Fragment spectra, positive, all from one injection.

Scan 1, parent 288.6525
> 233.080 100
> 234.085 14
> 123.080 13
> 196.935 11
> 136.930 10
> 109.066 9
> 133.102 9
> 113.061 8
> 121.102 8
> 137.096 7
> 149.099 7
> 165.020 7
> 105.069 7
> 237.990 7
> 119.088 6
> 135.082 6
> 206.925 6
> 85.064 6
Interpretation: Not annotated. It comes off at 6.4 min.

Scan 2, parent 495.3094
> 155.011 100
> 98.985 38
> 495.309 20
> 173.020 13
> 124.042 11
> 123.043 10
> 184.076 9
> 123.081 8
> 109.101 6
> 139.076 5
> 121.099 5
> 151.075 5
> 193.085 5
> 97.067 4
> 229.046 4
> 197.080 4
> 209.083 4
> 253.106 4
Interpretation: C24H48O8P+; most likely C24H47O8P as [M+H]+. No structure assigned. Class: Glycerophospholipids. This scan alone may not settle the call. It comes off at 7.1 min.

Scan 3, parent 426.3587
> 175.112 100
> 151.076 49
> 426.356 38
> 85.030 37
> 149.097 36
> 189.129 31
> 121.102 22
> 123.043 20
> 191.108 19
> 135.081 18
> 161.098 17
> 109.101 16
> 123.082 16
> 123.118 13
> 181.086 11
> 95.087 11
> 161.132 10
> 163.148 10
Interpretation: Peaks explained: 175.112 C12H15O+, 151.076 C9H11O2+, 149.097 C10H13O+, 85.030 C4H5O2+. Best ion formula, uncertain: C25H48NO4+. It comes off at 7.0 min.

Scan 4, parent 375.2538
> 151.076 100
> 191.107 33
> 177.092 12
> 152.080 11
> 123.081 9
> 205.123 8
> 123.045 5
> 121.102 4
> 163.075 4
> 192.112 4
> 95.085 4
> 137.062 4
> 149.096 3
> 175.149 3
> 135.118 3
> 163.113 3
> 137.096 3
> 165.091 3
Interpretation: Fragments: 191.107 C12H15O2+, 177.092 C11H13O2+, 151.076 C9H11O2+. Tentatively CC(=CCCC1(C)CCc2cc(O)c(C)c(C)c2O1)CCCC(C)C(=O)O (C23H34O4, [M+H]+). It comes off at 6.8 min.
Ranked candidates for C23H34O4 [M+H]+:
CC(=CCCC1(C)CCc2cc(O)c(C)c(C)c2O1)CCCC(C)C(=O)O (59%)
other (41%)

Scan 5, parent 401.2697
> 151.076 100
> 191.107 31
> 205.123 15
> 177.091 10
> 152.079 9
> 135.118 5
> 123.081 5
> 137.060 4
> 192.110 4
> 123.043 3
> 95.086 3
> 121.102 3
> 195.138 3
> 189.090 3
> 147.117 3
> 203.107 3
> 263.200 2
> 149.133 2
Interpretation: Tentatively 11'-carboxy-gamma-tocotrienol, CC(=CCCC1(C)CCc2cc(O)c(C)c(C)c2O1)CCC=C(C)CCC(=O)O (C25H36O4, [M+H]+). Class: Prenol lipids. It comes off at 7.1 min.
Ranked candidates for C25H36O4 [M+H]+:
11'-carboxy-gamma-tocotrienol, CC(=CCCC1(C)CCc2cc(O)c(C)c(C)c2O1)CCC=C(C)CCC(=O)O (57%)
other (43%)

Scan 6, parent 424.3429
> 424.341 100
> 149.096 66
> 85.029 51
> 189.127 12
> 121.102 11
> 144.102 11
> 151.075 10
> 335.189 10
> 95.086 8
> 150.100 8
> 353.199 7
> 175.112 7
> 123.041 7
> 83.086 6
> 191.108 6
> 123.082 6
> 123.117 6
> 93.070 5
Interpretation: Ion formula C25H46NO4+; adduct and structure open. Class: Fatty Acyls. This scan alone may not settle the call. It comes off at 6.6 min.

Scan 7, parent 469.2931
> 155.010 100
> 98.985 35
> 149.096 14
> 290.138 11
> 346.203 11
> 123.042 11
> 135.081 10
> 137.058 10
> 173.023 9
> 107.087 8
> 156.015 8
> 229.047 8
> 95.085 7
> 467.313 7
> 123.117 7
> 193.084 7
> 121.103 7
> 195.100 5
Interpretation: A weak lead: LPG O-16:1, C22H45O8P, [M+H]+. It comes off at 6.9 min.

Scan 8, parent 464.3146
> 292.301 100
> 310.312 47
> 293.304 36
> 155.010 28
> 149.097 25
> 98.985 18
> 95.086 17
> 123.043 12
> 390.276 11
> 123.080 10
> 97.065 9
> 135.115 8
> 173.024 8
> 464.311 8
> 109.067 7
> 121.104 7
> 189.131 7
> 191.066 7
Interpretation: Peaks explained: 310.312 C20H40NO+, 292.301 C20H38N+, 155.010 C3H8O5P+, 149.097 C10H13O+, 98.985 H4O4P+, 95.086 C7H11+. A weak lead: LPE O-18:2, C23H46NO6P, [M+H]+. It comes off at 6.9 min.

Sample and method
Species: Mus musculus
MS platform: maXis
Preparation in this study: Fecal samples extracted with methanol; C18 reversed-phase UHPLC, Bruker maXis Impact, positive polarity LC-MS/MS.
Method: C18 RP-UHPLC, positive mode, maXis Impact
Extract: methanol
Material: feces
Study: SEED Mouse Fecal
Keywords: mouse, fecal, SEED
